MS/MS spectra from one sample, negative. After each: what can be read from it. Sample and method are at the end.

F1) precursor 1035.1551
631.0583 539 "C27H19O18-" / 614.0497 133 / 613.0475 999 "C27H17O17-" / 385.0762 99 / 300.9991 190 / 275.0205 108 "C13H7O7-" / 273.0037 131 / 247.0251 222 "C12H7O6-" / 229.0140 142 / 201.0197 109 / 191.0355 110 "C10H7O4-" / 191.0197 346 "C6H7O7-" / 147.0303 102 "C5H7O5-" / 125.0246 133 "C6H5O3-" / 123.0090 220 / 96.9602 238 / 95.0140 111 "C5H3O2-" / 85.0296 580 "C4H5O2-"
-> Tentative composition C43H39O30-. (p = 0.61). Collision energy 27.5.

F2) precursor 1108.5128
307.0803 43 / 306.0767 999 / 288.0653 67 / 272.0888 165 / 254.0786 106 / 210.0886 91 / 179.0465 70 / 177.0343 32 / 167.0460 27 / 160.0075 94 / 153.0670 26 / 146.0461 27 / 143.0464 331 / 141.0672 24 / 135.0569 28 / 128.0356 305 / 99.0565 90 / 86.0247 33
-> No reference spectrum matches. No confident formula. Fragments with one fitting formula: 143.0464 C5H7N2O3-, 128.0356 C5H6NO3-, 99.0565 C4H7N2O-. Collision energy 27.5.

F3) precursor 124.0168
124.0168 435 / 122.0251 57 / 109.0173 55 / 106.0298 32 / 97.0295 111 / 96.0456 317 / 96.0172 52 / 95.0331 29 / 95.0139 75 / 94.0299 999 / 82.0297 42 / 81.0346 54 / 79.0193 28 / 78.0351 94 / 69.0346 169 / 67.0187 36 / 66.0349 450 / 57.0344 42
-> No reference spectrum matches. No confident formula. Fragments with one fitting formula: 95.0139 C5H3O2-. Collision energy 27.5.

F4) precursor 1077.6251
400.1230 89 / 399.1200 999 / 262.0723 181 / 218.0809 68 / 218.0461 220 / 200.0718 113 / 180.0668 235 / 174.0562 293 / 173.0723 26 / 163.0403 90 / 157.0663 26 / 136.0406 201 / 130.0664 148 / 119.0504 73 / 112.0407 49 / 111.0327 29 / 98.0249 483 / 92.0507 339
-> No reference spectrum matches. No confident formula. Fragments with one fitting formula: 130.0664 C9H8N-, 98.0249 C4H4NO2-, 92.0507 C6H6N-. Collision energy 27.5.

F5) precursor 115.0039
115.0038 73 "C4H3O4- precursor" / 89.0145 28 / 71.0139 999 "C3H3O2-" / 67.9734 28 / 60.9095 25 / 59.0137 51 "C2H3O2- acetate or sugar cross-ring ion"
-> [M-H]- of C4H4O4, probably Fumaric acid, O=C(O)C=CC(=O)O. (p = 0.81). Collision energy 27.5.
Structure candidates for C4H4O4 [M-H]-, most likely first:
- Fumaric acid, O=C(O)C=CC(=O)O 81%
- other 19%

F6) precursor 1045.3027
1045.3000 79 "C52H53O23- precursor" / 870.2556 41 / 869.2518 189 "C42H45O20-" / 851.2407 53 "C42H43O19-" / 693.2041 57 "C32H37O17-" / 675.1933 42 "C32H35O16-" / 513.1403 26 / 193.0507 93 "C10H9O4-" / 176.0439 39 / 175.0402 891 "C10H7O3-" / 161.0241 83 "C9H5O3-" / 160.0168 999 / 145.0297 39 / 134.0376 133 "C8H6O2-•" / 133.0307 29 / 132.0219 431 / 117.0350 25 / 88.9882 194 "C2HO4-"
-> Tentatively COc1cc(C=CC(=O)OCC2OC(CO)(OC3OC(CO)C(O)C(OC(=O)C=Cc4ccc(O)c(OC)c4)C3O)C(OC(=O)C=Cc3ccc(O)c(OC)c3)C2OC(=O)C=Cc2ccc(O)c(OC)c2)ccc1O or a related isomer (C52H54O23, [M-H]-). (p = 0.51). Collision energy 27.5.
Structure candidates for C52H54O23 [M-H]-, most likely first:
- COc1cc(C=CC(=O)OCC2OC(OC3(COC(=O)C=Cc4ccc(O)c(OC)c4)OC(COC(=O)C=Cc4ccc(O)c(OC)c4)C(O)C3OC(=O)C=Cc3ccc(O)c(OC)c3)C(O)C(O)C2O)ccc1O 13%
- COc1cc(C=CC(=O)OCC2OC(CO)(OC3OC(CO)C(O)C(OC(=O)C=Cc4ccc(O)c(OC)c4)C3O)C(OC(=O)C=Cc3ccc(O)c(OC)c3)C2OC(=O)C=Cc2ccc(O)c(OC)c2)ccc1O 7%
- other 80%

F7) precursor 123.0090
123.0090 232 "C6H3O3- precursor" / 108.0219 41 / 96.0459 38 / 96.0177 47 / 95.0140 999 "C5H3O2-" / 94.0300 119 / 78.0351 20 / 67.0191 51 "C4H3O-" / 66.0350 62
-> Ion C6H3O3-, likely [M-H]- of C6H4O3; structure open. (p = 0.87). Collision energy 27.5.
Structure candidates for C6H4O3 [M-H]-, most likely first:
- O=C1C=CC(O)=CC1=O (in silico) 13%
- 3-Hydroxy-o-benzochinon, O=C1C=CC=C(O)C1=O 3%
- other 84%

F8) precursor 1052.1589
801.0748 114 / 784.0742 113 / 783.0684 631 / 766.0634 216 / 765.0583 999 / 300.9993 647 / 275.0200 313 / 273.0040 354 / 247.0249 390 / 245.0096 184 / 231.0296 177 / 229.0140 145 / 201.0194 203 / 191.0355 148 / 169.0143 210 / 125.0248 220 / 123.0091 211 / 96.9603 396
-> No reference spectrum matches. No confident formula. Fragments with one fitting formula: 125.0248 C6H5O3-. Collision energy 27.5.

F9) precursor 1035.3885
613.2305 113 "C32H37O12-" / 595.2184 173 "C32H35O11-" / 565.2089 400 / 417.1558 245 "C22H25O8-" / 403.1406 107 "C21H23O8-" / 373.1297 270 "C20H21O7-" / 225.0774 132 "C11H13O5-" / 195.0665 612 "C10H11O4-" / 181.0509 291 "C9H9O4-" / 180.0430 150 "C9H8O4-•" / 166.0275 241 "C8H6O4-•" / 165.0560 748 "C9H9O3-" / 165.0196 271 "C8H5O4-" / 151.0406 132 "C8H7O3-" / 150.0325 999 "C8H6O3-•" / 149.0247 353 "C8H5O3-" / 137.0247 174 "C7H5O3-" / 122.0377 182 "C7H6O2-•"
-> Ion C53H63O21-, likely [M+HCOO]- of C52H62O19; structure open. (p = 0.79). Collision energy 27.5.

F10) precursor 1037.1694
651.0859 78 "C27H23O19-" / 634.0778 85 / 633.0737 698 "C27H21O18-" / 385.0775 232 "C16H17O11-" / 302.0033 47 / 300.9991 582 / 275.0202 260 "C13H7O7-" / 257.0094 70 / 249.0410 42 "C12H9O6-" / 229.0145 50 / 209.0302 54 "C6H9O8-" / 191.0199 601 "C6H7O7-" / 169.0139 42 "C7H5O5-" / 147.0301 169 "C5H7O5-" / 129.0195 95 "C5H5O4-" / 125.0244 46 "C6H5O3-" / 96.9600 44 / 85.0296 999 "C4H5O2-"
-> Tentative composition C43H41O30-. (p = 0.57). Collision energy 27.5.

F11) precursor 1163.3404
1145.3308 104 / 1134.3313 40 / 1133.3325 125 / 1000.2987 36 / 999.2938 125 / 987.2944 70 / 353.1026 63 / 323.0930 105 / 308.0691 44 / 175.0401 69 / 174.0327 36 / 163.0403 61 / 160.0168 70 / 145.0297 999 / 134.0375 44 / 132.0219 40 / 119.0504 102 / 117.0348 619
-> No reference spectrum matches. No confident formula. Precursor loses H2O to 1145.3308, CH2O to 1133.3325. Collision energy 27.5.

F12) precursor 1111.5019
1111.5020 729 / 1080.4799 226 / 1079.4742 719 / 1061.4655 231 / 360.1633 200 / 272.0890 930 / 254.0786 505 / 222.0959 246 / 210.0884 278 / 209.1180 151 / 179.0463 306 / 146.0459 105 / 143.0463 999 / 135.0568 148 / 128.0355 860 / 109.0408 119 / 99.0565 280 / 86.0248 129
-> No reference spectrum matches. No confident formula. Precursor loses CH4O to 1079.4742. Fragments with one fitting formula: 146.0459 C5H8NO4-, 143.0463 C5H7N2O3-, 128.0355 C5H6NO3-, 109.0408 C5H5N2O-, 99.0565 C4H7N2O-, 86.0248 C3H4NO2-. Collision energy 27.5.

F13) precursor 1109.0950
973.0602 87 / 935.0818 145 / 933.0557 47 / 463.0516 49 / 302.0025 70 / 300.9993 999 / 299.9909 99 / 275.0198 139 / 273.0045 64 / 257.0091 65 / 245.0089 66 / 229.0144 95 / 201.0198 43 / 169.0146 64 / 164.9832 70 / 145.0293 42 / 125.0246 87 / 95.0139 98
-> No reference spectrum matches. No confident formula. Fragments with one fitting formula: 125.0246 C6H5O3-, 95.0139 C5H3O2-. Collision energy 27.5.

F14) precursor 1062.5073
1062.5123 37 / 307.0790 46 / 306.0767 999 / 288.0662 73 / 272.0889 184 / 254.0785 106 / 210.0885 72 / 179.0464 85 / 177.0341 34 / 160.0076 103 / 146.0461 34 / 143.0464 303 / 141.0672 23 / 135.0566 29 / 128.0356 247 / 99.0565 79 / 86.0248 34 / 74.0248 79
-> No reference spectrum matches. No confident formula. Fragments with one fitting formula: 143.0464 C5H7N2O3-, 128.0356 C5H6NO3-, 99.0565 C4H7N2O-, 74.0248 C2H4NO2-. Collision energy 27.5.

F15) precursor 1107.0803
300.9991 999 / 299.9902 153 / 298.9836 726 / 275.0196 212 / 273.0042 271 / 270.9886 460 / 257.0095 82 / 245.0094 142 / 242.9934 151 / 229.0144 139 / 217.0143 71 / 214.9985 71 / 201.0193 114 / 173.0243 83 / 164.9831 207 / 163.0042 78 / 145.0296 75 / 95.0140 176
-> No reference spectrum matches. No confident formula. Fragments with one fitting formula: 95.0140 C5H3O2-. Collision energy 27.5.

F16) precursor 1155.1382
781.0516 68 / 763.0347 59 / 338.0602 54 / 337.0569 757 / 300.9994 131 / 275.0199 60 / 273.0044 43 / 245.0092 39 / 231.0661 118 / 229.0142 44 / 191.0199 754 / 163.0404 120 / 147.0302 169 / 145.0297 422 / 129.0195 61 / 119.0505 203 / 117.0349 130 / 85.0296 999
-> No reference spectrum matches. No confident formula. Fragments with one fitting formula: 147.0302 C5H7O5-, 129.0195 C5H5O4-, 85.0296 C4H5O2-. Collision energy 27.5.

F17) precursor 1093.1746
630.0811 65 / 629.0790 467 "C28H21O17-" / 459.0569 49 "C21H15O12-" / 328.0398 49 / 327.0359 999 "C13H11O10-" / 301.0346 89 / 300.0281 38 / 175.0249 61 "C6H7O6-" / 169.0144 307 "C7H5O5-" / 168.0066 31 / 151.0038 101 / 125.0246 314 "C6H5O3-" / 123.0090 66 / 115.0041 37 / 113.0246 155 "C5H5O3-" / 107.0142 33 / 95.0140 34 / 85.0296 111 "C4H5O2-"
-> Tentative composition C49H41O29-. (p = 0.59). Collision energy 27.5.

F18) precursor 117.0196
117.0195 111 "C4H5O4- precursor" / 99.9260 22 / 99.0089 78 "C4H3O3-" / 74.0330 30 / 73.0295 999 "C3H5O2-"
-> [M-H]- of C4H6O4, probably Succinic acid, O=C(O)CCC(=O)O. (p = 0.73). Collision energy 27.5.
Structure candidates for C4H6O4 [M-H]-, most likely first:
- Succinic acid, O=C(O)CCC(=O)O 73%
- other 27%

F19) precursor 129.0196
129.0195 178 "C5H5O4- precursor" / 88.0405 999 / 85.0296 589 "C4H5O2-" / 71.0138 72 "C3H3O2-" / 67.0190 622 "C4H3O-" / 57.0345 219 "C3H5O-" / 55.0186 86 "C3H3O-"
-> Ion C5H5O4-, likely [M-H]- of C5H6O4; structure open. (p = 0.97). Collision energy 27.5.
Structure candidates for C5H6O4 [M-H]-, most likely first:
- 3-hydroxy-2,3-dihydrofuran-5-carboxylic acid, O=C(O)C1=CC(O)CO1 21%
- 4-(hydroxymethyl)-3,6-dioxabicyclo[3.1.0]hexan-2-one, O=C1OC(CO)C2OC12 10%
- 5-hydroxy-3,7-dioxabicyclo[4.1.0]heptan-2-one, O=C1OCC(O)C2OC12 5%
- other 64%

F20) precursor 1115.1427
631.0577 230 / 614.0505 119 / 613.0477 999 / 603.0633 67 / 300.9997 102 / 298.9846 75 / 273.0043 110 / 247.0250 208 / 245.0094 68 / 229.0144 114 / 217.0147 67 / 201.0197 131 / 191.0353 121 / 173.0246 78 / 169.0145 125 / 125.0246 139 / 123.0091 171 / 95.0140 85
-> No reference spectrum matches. No confident formula. Fragments with one fitting formula: 125.0246 C6H5O3-, 95.0140 C5H3O2-. Collision energy 27.5.

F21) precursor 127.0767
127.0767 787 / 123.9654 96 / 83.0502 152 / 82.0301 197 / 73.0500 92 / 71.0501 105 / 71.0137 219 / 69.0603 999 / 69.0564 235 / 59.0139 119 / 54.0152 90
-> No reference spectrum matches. No confident formula. Precursor loses C4H8 to 71.0137, C5H8 to 59.0139. Fragments with one fitting formula: 83.0502 C5H7O-, 82.0301 C4H4NO-, 71.0501 C4H7O-, 71.0137 C3H3O2-, 59.0139 C2H3O2-. Collision energy 27.5.

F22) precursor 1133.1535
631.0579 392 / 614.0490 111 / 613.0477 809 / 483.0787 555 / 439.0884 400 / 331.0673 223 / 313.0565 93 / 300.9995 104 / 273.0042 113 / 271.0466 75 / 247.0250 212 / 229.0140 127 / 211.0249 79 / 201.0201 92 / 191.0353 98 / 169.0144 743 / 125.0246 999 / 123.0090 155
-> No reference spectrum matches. No confident formula. Fragments with one fitting formula: 125.0246 C6H5O3-. Collision energy 27.5.

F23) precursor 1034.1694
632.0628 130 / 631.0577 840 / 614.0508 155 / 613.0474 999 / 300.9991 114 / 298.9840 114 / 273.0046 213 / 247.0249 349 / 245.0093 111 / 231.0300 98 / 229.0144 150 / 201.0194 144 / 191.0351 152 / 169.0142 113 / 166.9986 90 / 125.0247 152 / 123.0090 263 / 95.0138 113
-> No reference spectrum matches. No confident formula. Fragments with one fitting formula: 125.0247 C6H5O3-, 95.0138 C5H3O2-. Collision energy 27.5.

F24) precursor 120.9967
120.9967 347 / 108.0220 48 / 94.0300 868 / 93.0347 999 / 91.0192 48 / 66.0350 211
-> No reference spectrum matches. No confident formula. Collision energy 27.5.

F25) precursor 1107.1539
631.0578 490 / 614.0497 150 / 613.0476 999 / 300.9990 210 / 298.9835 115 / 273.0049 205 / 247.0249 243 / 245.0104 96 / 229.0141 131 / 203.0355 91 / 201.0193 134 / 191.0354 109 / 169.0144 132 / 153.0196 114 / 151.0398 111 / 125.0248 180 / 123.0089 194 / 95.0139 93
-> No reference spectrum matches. No confident formula. Fragments with one fitting formula: 151.0398 C8H7O3-, 125.0248 C6H5O3-, 95.0139 C5H3O2-. Collision energy 27.5.

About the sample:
Source given for the study: Persicaria chinensis
Acquired on: Q Exactive
Title: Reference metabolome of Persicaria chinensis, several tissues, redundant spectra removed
